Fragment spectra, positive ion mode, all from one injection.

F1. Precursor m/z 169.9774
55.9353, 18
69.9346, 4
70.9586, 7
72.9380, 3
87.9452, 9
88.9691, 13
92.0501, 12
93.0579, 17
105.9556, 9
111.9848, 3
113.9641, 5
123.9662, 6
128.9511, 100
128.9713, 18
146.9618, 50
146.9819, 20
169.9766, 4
Reads as inorganic or metal-containing ion. Retention time: 7.0 min.

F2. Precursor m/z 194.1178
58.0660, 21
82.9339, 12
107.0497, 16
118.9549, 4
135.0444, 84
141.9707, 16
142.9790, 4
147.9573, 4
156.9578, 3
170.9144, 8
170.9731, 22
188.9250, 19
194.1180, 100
Likely formula C11H15NO2 ([M+H]+, ion C11H16NO2+). This scan alone may not settle the call. Retention time: 7.0 min.
Fragment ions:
58.0660: C3H8N+ (loss of C8H8O2)
107.0497: C7H7O+ (loss of C4H9NO)
135.0444: C8H7O2+ (loss of C3H9N)
194.1180: precursor

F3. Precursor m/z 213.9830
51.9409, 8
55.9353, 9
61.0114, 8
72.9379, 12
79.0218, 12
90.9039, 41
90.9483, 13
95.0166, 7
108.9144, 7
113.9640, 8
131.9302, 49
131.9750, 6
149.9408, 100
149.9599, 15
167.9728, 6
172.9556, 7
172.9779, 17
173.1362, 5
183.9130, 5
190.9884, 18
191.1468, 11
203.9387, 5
Reads as inorganic or metal-containing ion. Retention time: 7.0 min.

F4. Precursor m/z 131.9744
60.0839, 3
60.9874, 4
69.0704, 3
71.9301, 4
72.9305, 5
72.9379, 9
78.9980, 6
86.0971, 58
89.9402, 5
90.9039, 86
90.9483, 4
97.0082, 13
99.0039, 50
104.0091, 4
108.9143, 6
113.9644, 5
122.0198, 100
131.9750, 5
Reads as inorganic or metal-containing ion. This scan alone may not settle the call. Retention time: 7.0 min.

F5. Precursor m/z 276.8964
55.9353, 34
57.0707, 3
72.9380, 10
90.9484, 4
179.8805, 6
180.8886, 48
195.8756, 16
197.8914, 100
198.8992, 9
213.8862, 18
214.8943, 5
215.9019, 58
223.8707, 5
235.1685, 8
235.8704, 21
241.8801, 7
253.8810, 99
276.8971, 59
Reads as inorganic or metal-containing ion. Retention time: 7.0 min.

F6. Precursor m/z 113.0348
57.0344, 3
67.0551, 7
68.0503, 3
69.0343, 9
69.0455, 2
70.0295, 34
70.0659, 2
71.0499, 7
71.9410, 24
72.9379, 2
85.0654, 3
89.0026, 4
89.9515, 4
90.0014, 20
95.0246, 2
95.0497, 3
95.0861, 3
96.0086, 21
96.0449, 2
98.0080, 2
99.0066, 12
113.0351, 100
[M+H]+ of C4H4N2O2, probably Uracil, O=c1cc[nH]c(=O)[nH]1. Retention time: 7.0 min.

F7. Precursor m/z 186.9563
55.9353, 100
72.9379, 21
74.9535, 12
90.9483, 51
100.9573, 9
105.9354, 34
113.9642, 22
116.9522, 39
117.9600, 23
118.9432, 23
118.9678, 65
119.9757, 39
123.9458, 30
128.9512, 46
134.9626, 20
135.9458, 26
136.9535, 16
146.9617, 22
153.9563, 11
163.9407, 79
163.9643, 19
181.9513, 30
Reads as inorganic or metal-containing ion. Retention time: 7.0 min.

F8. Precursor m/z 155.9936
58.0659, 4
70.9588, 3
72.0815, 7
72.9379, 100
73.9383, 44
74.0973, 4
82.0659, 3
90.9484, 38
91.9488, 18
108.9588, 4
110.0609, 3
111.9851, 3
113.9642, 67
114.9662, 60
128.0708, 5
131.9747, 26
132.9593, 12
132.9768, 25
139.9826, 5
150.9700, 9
Reads as inorganic or metal-containing ion. Retention time: 7.0 min.

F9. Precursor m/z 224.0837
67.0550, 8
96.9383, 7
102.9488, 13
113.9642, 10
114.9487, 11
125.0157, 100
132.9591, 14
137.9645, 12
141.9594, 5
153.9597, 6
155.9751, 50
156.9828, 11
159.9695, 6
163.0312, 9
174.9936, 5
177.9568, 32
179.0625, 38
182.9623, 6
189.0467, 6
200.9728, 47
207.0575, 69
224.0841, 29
Ion formula C12H15ClNO+; adduct and structure open. This scan alone may not settle the call. Retention time: 7.0 min.
Fragment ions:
67.0550: C5H7+ (loss of C7H8ClNO)
125.0157: C7H6Cl+ (loss of C5H9NO)
163.0312: C10H8Cl+ (loss of C2H7NO)
179.0625: C11H12Cl+ (loss of CH3NO)
189.0467: C12H10Cl+ (loss of H2O + NH3)
207.0575: C12H12ClO+ (loss of NH3)
224.0841: precursor

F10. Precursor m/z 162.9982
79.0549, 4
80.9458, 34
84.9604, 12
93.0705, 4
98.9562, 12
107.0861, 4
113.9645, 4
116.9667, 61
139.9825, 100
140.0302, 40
Reads as inorganic or metal-containing ion. This scan alone may not settle the call. Retention time: 7.1 min.

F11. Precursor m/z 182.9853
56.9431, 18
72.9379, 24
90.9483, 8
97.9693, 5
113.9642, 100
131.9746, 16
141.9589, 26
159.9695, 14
Reads as inorganic or metal-containing ion. Retention time: 7.1 min.

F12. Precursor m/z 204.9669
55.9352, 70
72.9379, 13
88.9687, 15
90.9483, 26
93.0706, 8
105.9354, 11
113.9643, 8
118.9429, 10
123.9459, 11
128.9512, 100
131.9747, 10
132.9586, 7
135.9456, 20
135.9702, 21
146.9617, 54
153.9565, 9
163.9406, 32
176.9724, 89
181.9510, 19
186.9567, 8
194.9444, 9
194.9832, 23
Reads as inorganic or metal-containing ion. Retention time: 7.1 min.

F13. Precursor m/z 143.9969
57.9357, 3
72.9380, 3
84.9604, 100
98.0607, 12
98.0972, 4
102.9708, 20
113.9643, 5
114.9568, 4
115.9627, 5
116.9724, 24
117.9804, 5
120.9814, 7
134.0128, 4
Reads as inorganic or metal-containing ion. Retention time: 7.1 min.

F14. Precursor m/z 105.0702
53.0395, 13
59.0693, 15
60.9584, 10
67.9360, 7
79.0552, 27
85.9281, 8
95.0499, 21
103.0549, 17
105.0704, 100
Ion formula C8H9+; adduct and structure open. Retention time: 7.2 min.

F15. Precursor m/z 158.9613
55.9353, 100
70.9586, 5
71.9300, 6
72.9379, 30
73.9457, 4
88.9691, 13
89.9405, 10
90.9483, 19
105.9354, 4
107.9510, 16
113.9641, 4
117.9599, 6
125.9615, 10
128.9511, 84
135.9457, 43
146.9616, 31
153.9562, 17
Reads as inorganic or metal-containing ion. Retention time: 7.2 min.

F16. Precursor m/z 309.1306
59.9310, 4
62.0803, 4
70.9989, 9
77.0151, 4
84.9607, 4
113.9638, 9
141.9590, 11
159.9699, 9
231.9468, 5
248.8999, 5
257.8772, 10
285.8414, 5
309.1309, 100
Tentative composition C14H22NaO6+. This ion alone may not settle the call. Retention time: 7.2 min.

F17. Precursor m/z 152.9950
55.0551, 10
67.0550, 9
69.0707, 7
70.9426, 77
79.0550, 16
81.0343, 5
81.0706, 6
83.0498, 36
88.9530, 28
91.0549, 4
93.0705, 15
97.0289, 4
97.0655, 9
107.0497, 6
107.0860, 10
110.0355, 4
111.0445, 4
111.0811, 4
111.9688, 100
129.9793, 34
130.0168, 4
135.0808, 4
Unknown. Retention time: 7.2 min.

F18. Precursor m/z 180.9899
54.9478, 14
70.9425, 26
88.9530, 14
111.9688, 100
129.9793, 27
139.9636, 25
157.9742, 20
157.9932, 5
Reads as inorganic or metal-containing ion. Retention time: 7.2 min.

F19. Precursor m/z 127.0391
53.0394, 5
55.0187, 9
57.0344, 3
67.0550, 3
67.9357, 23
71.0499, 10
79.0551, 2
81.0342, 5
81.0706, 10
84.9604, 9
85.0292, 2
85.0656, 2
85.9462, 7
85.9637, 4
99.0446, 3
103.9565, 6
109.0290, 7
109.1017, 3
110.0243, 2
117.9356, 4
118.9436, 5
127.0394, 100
Ion formula C6H7O3+; adduct and structure open. Retention time: 7.2 min.

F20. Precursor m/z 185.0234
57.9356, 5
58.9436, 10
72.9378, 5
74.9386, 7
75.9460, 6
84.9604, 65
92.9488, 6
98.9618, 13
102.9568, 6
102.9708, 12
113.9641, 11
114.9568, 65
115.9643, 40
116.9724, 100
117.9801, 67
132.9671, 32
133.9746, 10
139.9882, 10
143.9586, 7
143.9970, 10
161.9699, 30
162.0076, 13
Reads as inorganic or metal-containing ion. Retention time: 7.2 min.

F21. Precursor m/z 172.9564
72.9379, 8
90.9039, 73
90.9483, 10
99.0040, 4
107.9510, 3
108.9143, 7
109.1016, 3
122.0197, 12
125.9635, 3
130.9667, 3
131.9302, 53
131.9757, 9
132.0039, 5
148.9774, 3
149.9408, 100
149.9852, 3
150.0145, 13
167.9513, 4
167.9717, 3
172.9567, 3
Reads as inorganic or metal-containing ion. Retention time: 7.2 min.

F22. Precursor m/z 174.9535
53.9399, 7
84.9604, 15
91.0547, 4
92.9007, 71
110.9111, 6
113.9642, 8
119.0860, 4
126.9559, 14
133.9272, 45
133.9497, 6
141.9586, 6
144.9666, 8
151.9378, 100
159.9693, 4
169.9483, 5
Reads as inorganic or metal-containing ion. Retention time: 7.2 min.

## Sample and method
Mass spectrometer: Q Exactive Plus
Run type: blank
Method: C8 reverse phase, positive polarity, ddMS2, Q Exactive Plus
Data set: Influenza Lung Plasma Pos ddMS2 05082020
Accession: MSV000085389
